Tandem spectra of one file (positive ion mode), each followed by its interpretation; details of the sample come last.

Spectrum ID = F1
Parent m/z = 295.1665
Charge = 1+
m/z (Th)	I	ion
70.066	0.27	C4H8N+
84.081	0.50	C5H10N+
86.097	0.46	C5H12N+
120.081	0.40	C8H10N+
136.076	0.39	C8H10NO+
139.040	0.40	C7H7O3+
181.050	0.41	C9H9O4+
251.103	0.47	C12H15N2O4+
260.103	0.40
278.114	1.00
END
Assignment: Ion C15H23N2O4+, likely [M+H]+ of C15H22N2O4; structure open. A better scan would help confirm this. Estimated probability 0.90. Eluted at 1.9 min.
Chance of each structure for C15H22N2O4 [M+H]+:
CC(=O)NCCCCNC(=O)CCc1ccc(O)c(O)c1 (in silico), p=0.18
not listed, p=0.82

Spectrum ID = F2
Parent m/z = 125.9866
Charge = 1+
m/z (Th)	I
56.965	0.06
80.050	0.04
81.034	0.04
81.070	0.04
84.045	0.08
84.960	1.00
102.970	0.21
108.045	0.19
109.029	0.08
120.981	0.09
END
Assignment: Probably not a sample metabolite as such: calcium adduct ion, CaC3H4NO2+. Estimated probability 0.65. Eluted at 1.9 min.

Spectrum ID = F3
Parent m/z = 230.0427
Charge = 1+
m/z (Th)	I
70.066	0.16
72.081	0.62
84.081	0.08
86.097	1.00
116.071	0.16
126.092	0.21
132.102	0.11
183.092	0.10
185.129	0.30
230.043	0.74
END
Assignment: Tentative composition C10H9NNaO4+. Another ion of the same compound would help confirm this. Some main peaks are unassigned, so the spectrum may be mixed. Eluted at 1.9 min.

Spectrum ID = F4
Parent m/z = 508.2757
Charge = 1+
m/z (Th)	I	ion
70.066	0.13	C4H8N+
72.081	0.11	C4H10N+
84.081	0.11	C5H10N+
86.097	0.11	C5H12N+
129.103	0.12	C6H13N2O+
294.179	0.10
340.186	0.17
437.238	0.36
438.240	0.09
508.276	1.00	C24H38N5O7+ precursor
END
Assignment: Tentative composition C24H38N5O7+. A better scan would help confirm this. Estimated probability 0.63. Eluted at 2.0 min.

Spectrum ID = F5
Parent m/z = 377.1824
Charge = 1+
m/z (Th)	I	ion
74.060	0.35	C3H8NO+
85.040	0.27	C3H5N2O+
116.071	0.55	C5H10NO2+
120.081	0.23	C8H10N+
129.066	0.81	C5H9N2O2+
132.081	0.57	C9H10N+
159.092	0.29	C10H11N2+
187.087	0.58	C11H11N2O+
260.140	1.00	C14H18N3O2+
288.135	0.59	C15H18N3O3+
END
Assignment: Tentatively CC(NC(=O)C(Cc1c[nH]c2ccccc12)NC(=O)C(N)C(C)O)C(=O)O or a related isomer (C18H24N4O5, [M+H]+). Estimated probability 0.55. Eluted at 2.0 min.
Chance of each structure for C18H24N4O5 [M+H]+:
CC(NC(=O)C(Cc1c[nH]c2ccccc12)NC(=O)C(N)C(C)O)C(=O)O, p=0.55
not listed, p=0.45

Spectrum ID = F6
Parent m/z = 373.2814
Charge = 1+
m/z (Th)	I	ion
70.065	0.04	C4H8N+
72.081	0.06	C4H10N+
84.081	0.71	C5H10N+
86.097	0.28	C5H12N+
101.108	0.06	C5H13N2+
129.103	1.00	C6H13N2O+
130.106	0.07
197.166	0.10	C11H21N2O+
242.186	0.08	C12H24N3O2+
373.281	0.26	C18H37N4O4+ precursor
END
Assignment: Tentatively Leu-Lys-Leu, CC(C)CC(N)C(=O)NC(CCCCN)C(=O)NC(CC(C)C)C(=O)O or a related isomer (C18H36N4O4, [M+H]+). Estimated probability 0.52. Eluted at 2.0 min.

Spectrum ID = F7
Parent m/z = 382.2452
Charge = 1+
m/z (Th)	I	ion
70.066	0.07	C4H8N+
84.081	0.11	C5H10N+
86.097	0.19	C5H12N+
110.072	1.00	C5H8N3+
129.103	0.07	C6H13N2O+
136.076	0.07	C8H10NO+
178.134	0.14	C10H16N3+
223.156	0.39	C11H19N4O+
251.151	0.47	C12H19N4O2+
382.245	0.16	C18H32N5O4+ precursor
END
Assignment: Tentatively CCC(C)C(NC(=O)C(NC(=O)C(N)Cc1cnc[nH]1)C(C)CC)C(=O)O or a related isomer (C18H31N5O4, [M+H]+). Estimated probability 0.52. Eluted at 2.0 min.
Chance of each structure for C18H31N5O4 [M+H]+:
CC(C)CC(NC(=O)C(CC(C)C)NC(=O)C(N)Cc1cnc[nH]1)C(=O)O, p=0.16
CCC(C)C(NC(=O)C(CC(C)C)NC(=O)C(N)Cc1cnc[nH]1)C(=O)O, p=0.08
CCC(C)C(NC(=O)C(NC(=O)C(N)Cc1cnc[nH]1)C(C)CC)C(=O)O, p=0.08
CCC(C)C(NC(=O)C(N)Cc1cnc[nH]1)C(=O)NC(CC(C)C)C(=O)O, p=0.06
not listed, p=0.62

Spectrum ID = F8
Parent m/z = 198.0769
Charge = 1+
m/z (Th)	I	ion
122.060	0.50	C7H8NO+
128.951	0.35
138.055	1.00	C7H8NO2+
140.071	0.45	C7H10NO2+
152.071	0.67	C8H10NO2+
153.091	0.28
156.066	0.60	C7H10NO3+
180.066	0.47	C9H10NO3+
181.086	0.35
198.077	0.36	C9H12NO4+ precursor
END
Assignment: Ion C9H12NO4+, likely [M+H]+ of C9H11NO4; structure open. A better scan would help confirm this. Estimated probability 0.75. Eluted at 2.0 min.

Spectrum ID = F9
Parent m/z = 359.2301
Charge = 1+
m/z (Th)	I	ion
72.081	0.50	C4H10N+
86.097	1.00	C5H12N+
118.087	0.32	C5H12NO2+
132.102	0.50	C6H14NO2+
182.129	0.23	C9H16N3O+
183.113	0.43	C9H15N2O2+
196.145	0.23	C10H18N3O+
197.129	0.22	C10H17N2O2+
201.124	0.20	C9H17N2O3+
341.219	0.22	C16H29N4O4+
END
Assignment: Tentatively Gln-Val-Leu, CC(C)CC(NC(=O)C(NC(=O)C(N)CCC(N)=O)C(C)C)C(=O)O or a related isomer (C16H30N4O5, [M+H]+). Estimated probability 0.51. Eluted at 2.0 min.
Chance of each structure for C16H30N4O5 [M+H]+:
Gln-Val-Leu, CC(C)CC(NC(=O)C(NC(=O)C(N)CCC(N)=O)C(C)C)C(=O)O, p=0.33
Gln-Val-Ile, CCC(C)C(NC(=O)C(NC(=O)C(N)CCC(N)=O)C(C)C)C(=O)O, p=0.12
not listed, p=0.55

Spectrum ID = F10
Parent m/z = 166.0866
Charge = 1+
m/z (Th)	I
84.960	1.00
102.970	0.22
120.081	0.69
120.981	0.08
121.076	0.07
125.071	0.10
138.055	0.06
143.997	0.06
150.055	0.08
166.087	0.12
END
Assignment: Ion formula C9H12NO2+; adduct and structure open. Some main peaks are unassigned, so the spectrum may be mixed. Eluted at 2.0 min.

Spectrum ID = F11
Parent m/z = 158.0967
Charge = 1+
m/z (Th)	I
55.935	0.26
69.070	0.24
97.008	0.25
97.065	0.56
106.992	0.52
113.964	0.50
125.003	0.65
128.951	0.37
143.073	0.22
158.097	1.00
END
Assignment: Ion formula C11H12N+; adduct and structure open. Possibly formed in the source. Some main peaks are unassigned, so the spectrum may be mixed. Eluted at 2.1 min.

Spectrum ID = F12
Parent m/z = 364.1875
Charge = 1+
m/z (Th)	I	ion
70.066	0.29	C4H8N+
74.060	0.06	C3H8NO+
84.081	0.08	C5H10N+
86.097	0.14	C5H12N+
116.071	1.00	C5H10NO2+
120.081	0.46	C8H10N+
176.107	0.39	C11H14NO+
217.118	0.10	C9H17N2O4+
221.129	0.28	C12H17N2O2+
249.124	0.13	C13H17N2O3+
END
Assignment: Likely Phe-Thr-Pro, CC(O)C(NC(=O)C(N)Cc1ccccc1)C(=O)N1CCCC1C(=O)O or a close isomer (C18H25N3O5, [M+H]+). Likely class: Carboxylic acids and derivatives. Estimated probability 0.73. Eluted at 2.1 min.
Chance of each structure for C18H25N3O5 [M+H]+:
Phe-Thr-Pro, CC(O)C(NC(=O)C(N)Cc1ccccc1)C(=O)N1CCCC1C(=O)O, p=0.73
not listed, p=0.27

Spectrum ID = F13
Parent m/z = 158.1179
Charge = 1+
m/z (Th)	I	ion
55.055	0.06	C4H7+
69.070	0.16	C5H9+
97.008	0.05
97.065	0.36	C6H9O+
97.101	0.09	C7H13+
106.992	0.10
113.964	0.12
125.003	0.13
128.951	0.07
158.118	1.00	C8H16NO2+ precursor
END
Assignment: Ion C8H16NO2+, likely [M+H]+ of C8H15NO2; structure open. Estimated probability 0.83. Eluted at 2.1 min.

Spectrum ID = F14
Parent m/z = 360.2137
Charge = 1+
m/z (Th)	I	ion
72.081	0.86	C4H10N+
84.045	0.23	C4H6NO+
84.081	0.15	C5H10N+
86.097	1.00	C5H12N+
102.055	0.15	C4H8NO2+
118.087	0.80	C5H12NO2+
132.102	0.22	C6H14NO2+
197.129	0.55	C10H17N2O2+
201.124	0.14	C9H17N2O3+
215.139	0.56	C10H19N2O3+
END
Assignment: Tentatively Glu-Ile-Val, CCC(C)C(NC(=O)C(N)CCC(=O)O)C(=O)NC(C(=O)O)C(C)C or a related isomer (C16H29N3O6, [M+H]+). Estimated probability 0.51. Eluted at 2.1 min.
Chance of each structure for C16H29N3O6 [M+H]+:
Glu-Ile-Val, CCC(C)C(NC(=O)C(N)CCC(=O)O)C(=O)NC(C(=O)O)C(C)C, p=0.34
Glu-Leu-Val, CC(C)CC(NC(=O)C(N)CCC(=O)O)C(=O)NC(C(=O)O)C(C)C, p=0.09
not listed, p=0.57

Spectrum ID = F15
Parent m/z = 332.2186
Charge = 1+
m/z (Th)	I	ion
72.081	0.14	C4H10N+
74.060	0.06	C3H8NO+
86.097	0.10	C5H12N+
101.071	0.13	C4H9N2O+
128.107	0.06	C7H14NO+
129.103	0.10	C6H13N2O+
173.129	1.00	C8H17N2O2+
174.132	0.09
187.145	0.05	C9H19N2O2+
201.124	0.24	C9H17N2O3+
END
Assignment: Ion C15H30N3O5+, likely [M+H]+ of C15H29N3O5; structure open. Estimated probability 0.97. Eluted at 2.1 min.
Chance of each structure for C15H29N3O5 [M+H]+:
Thr-Val-Leu, CC(C)CC(NC(=O)C(NC(=O)C(N)C(C)O)C(C)C)C(=O)O, p=0.20
Thr-Val-Ile, CCC(C)C(NC(=O)C(NC(=O)C(N)C(C)O)C(C)C)C(=O)O, p=0.14
not listed, p=0.66

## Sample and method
Species: Homo sapiens
Acquired on: Q Exactive
Preparation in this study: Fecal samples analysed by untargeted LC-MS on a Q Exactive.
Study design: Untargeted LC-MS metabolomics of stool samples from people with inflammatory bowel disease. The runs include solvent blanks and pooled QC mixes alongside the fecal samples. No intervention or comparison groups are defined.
Material: feces
Clinical group: inflammatory bowel disease
Dataset: IBD Stool Samples Metabolomics
Keywords: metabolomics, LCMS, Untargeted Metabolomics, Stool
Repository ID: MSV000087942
